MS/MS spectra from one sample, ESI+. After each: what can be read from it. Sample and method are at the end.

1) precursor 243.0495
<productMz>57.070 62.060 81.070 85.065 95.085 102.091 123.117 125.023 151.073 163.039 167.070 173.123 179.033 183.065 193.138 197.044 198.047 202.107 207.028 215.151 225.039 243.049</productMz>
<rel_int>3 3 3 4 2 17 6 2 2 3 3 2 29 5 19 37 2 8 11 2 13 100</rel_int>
<annotation>"" "" "C6H9+ (C4H2O7 lost)" "" "" "" "" "C6H5O3+ (C4H6O4 lost)" "" "C9H7O3+ (CH4O4 lost)" "" "" "C9H7O4+ (CH2O2 + H2O lost)" "" "" "C9H9O5+ (CH2O2 lost)" "" "" "C10H7O5+ (2 H2O lost)" "" "C10H9O6+ (H2O lost)" "precursor"</annotation>
Result: Likely formula C10H10O7 ([M+H]+, ion C10H11O7+). (p = 0.75). It comes off at 50 s.

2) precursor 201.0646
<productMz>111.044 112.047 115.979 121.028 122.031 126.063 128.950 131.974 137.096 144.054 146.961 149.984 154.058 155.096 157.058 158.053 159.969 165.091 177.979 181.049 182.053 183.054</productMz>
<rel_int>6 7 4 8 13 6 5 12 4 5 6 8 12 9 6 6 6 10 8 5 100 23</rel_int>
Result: Low-mass fragments fit 111.044 C6H7O2+. It comes off at 124 s.

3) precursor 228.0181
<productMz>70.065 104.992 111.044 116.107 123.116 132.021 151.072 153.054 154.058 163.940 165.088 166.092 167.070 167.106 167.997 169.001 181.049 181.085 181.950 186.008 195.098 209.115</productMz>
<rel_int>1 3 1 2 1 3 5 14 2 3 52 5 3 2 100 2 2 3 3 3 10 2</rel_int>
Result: Neutral losses: C2H4O2 to 167.997. Low-mass fragments fit 153.054 C8H9O3+. It comes off at 143 s.

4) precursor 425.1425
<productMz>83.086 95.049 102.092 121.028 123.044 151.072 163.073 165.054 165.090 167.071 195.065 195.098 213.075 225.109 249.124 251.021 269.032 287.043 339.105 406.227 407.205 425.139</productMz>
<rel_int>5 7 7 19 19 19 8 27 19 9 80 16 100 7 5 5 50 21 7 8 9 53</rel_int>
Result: The ion at 213.075 would be the monomer if this is a proton-bound dimer. Low-mass fragments fit 123.044 C7H7O2+, 102.092 C5H12NO+, 95.049 C6H7O+, 83.086 C6H11+. It comes off at 173 s.

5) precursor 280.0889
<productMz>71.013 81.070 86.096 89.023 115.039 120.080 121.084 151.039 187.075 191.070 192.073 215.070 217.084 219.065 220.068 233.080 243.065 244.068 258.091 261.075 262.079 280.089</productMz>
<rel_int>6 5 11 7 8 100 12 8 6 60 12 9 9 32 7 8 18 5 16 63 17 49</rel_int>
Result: Low-mass fragments fit 115.039 C5H7O3+, 89.023 C3H5O3+, 86.096 C5H12N+, 71.013 C3H3O2+. It comes off at 176 s.

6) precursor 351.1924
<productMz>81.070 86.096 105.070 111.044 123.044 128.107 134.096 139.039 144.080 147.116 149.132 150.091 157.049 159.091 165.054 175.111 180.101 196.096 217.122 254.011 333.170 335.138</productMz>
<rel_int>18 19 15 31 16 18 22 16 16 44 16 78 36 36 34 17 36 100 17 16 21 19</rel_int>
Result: Low-mass fragments fit 159.091 C10H11N2+, 157.049 C7H9O4+, 150.091 C9H12NO+, 149.132 C11H17+, 147.116 C11H15+, 144.080 C10H10N+, 139.039 C7H7O3+, 134.096 C9H12N+, 128.107 C7H14NO+, 123.044 C7H7O2+, 111.044 C6H7O2+, 105.070 C8H9+, 86.096 C5H12N+, 81.070 C6H9+. Commonly read as 159.091 (tryptophan immonium), 86.096 (leucine or isoleucine immonium), though other structures fit. It comes off at 208 s.

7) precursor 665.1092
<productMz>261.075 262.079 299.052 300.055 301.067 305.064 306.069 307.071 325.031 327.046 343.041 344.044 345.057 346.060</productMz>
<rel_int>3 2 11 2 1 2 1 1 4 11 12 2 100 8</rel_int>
<annotation>"" "" "C14H12NaO6+" "" "" "" "" "" "C15H10NaO7+" "C15H12NaO7+" "C15H12NaO8+" "" "C15H14NaO8+" ""</annotation>
Result: Likely formula C30H26O16 ([M+Na]+, ion C30H26NaO16+). (p = 0.71). It comes off at 215 s.

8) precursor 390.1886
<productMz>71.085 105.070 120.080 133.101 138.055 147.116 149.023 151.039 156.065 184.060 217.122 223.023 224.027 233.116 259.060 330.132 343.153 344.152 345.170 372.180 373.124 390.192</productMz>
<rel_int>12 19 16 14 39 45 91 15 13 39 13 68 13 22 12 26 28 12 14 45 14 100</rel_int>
<annotation>"C5H11+" "C8H9+" "C8H10N+" "C10H13+" "C7H8NO2+" "C11H15+" "C8H5O3+" "C8H7O3+" "C7H10NO3+" "C8H10NO4+" "C14H17O2+ (C7H11NO4 lost)" "C10H7O6+ (C11H21N lost)" "" "C14H17O3+ (C7H11NO3 lost)" "C14H11O5+ (C7H17NO lost)" "C18H20NO5+ (C3H8O lost)" "C20H23O5+ (CH5NO lost)" "" "C20H25O5+ (CH3NO lost)" "C21H26NO5+ (H2O lost)" "" "precursor"</annotation>
Result: Tentative composition C21H28NO6+. This spectrum alone may not be enough to confirm it. (p = 0.53). It comes off at 228 s.

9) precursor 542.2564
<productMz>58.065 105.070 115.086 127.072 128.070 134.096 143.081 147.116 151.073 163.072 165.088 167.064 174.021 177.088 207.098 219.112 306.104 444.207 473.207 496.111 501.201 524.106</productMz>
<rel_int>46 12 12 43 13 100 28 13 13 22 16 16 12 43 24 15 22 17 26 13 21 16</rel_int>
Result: Low-mass fragments fit 147.116 C11H15+, 143.081 C6H11N2O2+, 134.096 C9H12N+, 128.070 C6H10NO2+, 115.086 C5H11N2O+, 105.070 C8H9+, 58.065 C3H8N+. It comes off at 282 s.

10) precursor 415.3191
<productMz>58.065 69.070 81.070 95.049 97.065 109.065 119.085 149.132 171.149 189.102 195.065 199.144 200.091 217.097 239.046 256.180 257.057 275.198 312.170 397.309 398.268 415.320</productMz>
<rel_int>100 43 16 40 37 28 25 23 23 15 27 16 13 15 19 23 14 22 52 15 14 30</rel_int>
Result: The ion is C27H43O3+. This scan alone may not settle the call. It comes off at 390 s.

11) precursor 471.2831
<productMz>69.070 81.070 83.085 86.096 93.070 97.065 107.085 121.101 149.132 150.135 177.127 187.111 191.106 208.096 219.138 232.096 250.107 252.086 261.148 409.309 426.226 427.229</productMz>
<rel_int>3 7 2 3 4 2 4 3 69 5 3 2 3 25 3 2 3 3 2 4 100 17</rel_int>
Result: Tentative formulas, best first: C27H39N2O5+ 0.11. Neutral losses: C2H7N to 426.226. Low-mass fragments fit 149.132 C11H17+, 81.070 C6H9+. It comes off at 447 s.

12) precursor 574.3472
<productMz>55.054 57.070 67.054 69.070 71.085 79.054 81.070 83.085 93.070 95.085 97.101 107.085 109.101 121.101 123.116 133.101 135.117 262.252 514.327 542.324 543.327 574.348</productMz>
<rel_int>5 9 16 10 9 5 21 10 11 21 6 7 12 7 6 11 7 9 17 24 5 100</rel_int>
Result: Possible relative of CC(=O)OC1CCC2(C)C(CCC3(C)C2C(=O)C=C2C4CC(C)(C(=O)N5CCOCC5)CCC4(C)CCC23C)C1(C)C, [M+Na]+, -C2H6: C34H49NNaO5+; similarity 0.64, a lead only. Tentative formulas, best first: C29H53NO8P+ 0.25. Neutral losses: C2H4O2 to 514.327. Low-mass fragments fit 135.117 C10H15+, 133.101 C10H13+, 123.116 C9H15+, 121.101 C9H13+, 109.101 C8H13+, 107.085 C8H11+, 97.101 C7H13+, 95.085 C7H11+, 93.070 C7H9+, 83.085 C6H11+, 81.070 C6H9+, 79.054 C6H7+, 71.085 C5H11+, 69.070 C5H9+, 67.054 C5H7+, 57.070 C4H9+, 55.054 C4H7+. It comes off at 520 s.

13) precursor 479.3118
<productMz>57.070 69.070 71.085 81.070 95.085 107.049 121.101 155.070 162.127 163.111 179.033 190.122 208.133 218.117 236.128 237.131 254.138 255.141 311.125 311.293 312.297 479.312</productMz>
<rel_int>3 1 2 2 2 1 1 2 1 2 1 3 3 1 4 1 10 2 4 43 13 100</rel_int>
<annotation>"C4H9+" "" "C5H11+" "C6H9+" "C7H11+" "" "" "C8H11O3+" "" "C11H15O+" "" "" "" "" "" "" "" "" "C17H20NaO4+ (C12H24 lost)" "C20H39O2+ (C9H5NaO2 lost)" "" "precursor"</annotation>
Result: Tentative composition C29H44NaO4+. This ion alone may not settle the call. (p = 0.68). It comes off at 551 s.

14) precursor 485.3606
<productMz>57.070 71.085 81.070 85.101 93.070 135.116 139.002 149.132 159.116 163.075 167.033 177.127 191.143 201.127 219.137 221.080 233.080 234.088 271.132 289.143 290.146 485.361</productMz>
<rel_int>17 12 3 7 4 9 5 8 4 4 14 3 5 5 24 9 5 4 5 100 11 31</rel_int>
<annotation>"C4H9+" "C5H11+" "" "C6H13+" "" "C10H15+" "" "C11H17+" "" "C10H11O2+" "C8H7O4+" "" "C13H19O+" "C14H17O+" "C14H19O2+" "C12H13O4+" "C13H13O4+" "" "C17H19O3+" "C17H21O4+ (C14H28 lost)" "" "precursor"</annotation>
Result: Tentative composition C31H49O4+. (p = 0.83). It comes off at 579 s.

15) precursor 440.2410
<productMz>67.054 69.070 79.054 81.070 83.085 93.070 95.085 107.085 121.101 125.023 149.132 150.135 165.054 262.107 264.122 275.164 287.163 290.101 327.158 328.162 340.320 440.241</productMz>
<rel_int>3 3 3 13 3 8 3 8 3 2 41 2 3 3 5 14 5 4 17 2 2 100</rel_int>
<annotation>"C5H7+" "C5H9+" "C6H7+" "C6H9+" "C6H11+" "C7H9+" "C7H11+" "C8H11+" "C9H13+" "C6H5O3+" "C11H17+" "" "C9H9O3+" "C14H16NO4+ (C12H18O lost)" "C14H18NO4+ (C12H16O lost)" "C17H23O3+ (C9H11NO2 lost)" "C18H23O3+ (C8H11NO2 lost)" "C15H16NO5+ (C11H18 lost)" "C20H23O4+ (C6H11NO lost)" "" "" "precursor"</annotation>
Result: Tentative composition C26H34NO5+. (p = 0.65). It comes off at 611 s.

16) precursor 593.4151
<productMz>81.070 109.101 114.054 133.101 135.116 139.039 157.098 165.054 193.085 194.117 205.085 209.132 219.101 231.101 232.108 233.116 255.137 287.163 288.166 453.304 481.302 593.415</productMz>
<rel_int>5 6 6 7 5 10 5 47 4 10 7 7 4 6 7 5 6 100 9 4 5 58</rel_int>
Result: Low-mass fragments fit 139.039 C7H7O3+, 133.101 C10H13+, 114.054 C5H8NO2+, 109.101 C8H13+, 81.070 C6H9+. It comes off at 630 s.

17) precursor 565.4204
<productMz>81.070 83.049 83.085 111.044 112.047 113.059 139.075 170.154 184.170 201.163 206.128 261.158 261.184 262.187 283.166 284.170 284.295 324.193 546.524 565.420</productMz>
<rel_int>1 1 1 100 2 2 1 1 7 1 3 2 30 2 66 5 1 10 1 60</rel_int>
<annotation>"" "" "" "C6H7O2+" "" "" "" "" "" "" "" "" "C17H25O2+" "" "C17H24NaO2+" "" "" "" "" "precursor"</annotation>
Result: Likely formula C35H58O4 ([M+Na]+, ion C35H58NaO4+). This ion alone may not settle the call. (p = 0.73). It comes off at 649 s.

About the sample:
Source: Alternaria
Instrument: Q Exactive
Material: fungal culture extract
Extract: ethyl acetate
Time: 3 weeks
Method: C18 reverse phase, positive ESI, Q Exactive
Data set: Chemical and Genetic Fungal Diversity
Keywords: LCMS, ALTERNARIA
